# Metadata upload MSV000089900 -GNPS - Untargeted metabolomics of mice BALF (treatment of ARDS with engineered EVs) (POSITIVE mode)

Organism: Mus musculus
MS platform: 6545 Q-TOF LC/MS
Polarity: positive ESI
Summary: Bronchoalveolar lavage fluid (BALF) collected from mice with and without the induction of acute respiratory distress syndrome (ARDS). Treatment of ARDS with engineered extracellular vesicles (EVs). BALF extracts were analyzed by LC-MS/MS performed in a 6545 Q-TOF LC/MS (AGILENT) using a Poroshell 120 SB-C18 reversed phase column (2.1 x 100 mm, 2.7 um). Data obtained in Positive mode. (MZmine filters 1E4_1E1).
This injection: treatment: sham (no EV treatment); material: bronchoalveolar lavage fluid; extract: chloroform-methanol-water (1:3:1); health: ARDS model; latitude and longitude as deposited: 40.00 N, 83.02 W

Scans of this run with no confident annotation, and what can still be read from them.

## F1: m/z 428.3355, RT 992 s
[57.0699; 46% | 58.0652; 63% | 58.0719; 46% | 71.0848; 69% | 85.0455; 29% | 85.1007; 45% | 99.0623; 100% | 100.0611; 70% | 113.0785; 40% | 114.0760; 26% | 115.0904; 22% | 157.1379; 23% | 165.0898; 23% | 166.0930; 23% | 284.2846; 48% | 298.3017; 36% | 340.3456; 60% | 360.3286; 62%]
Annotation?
Ion formula probably C24H46NO5+. This scan alone may not settle the call. Some main peaks are unassigned, so the spectrum may be mixed.

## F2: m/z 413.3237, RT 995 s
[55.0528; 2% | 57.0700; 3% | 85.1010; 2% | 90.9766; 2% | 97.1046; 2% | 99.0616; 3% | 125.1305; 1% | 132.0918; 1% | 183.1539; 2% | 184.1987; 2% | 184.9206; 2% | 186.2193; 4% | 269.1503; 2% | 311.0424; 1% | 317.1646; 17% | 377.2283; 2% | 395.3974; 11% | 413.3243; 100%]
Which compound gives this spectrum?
Unassigned.

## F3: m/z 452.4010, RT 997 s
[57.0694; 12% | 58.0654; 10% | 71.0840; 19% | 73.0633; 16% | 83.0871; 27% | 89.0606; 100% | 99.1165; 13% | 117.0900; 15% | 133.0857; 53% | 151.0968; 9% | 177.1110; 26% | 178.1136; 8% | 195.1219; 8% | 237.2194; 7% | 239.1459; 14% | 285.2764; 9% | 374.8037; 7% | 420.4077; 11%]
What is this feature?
Unknown.
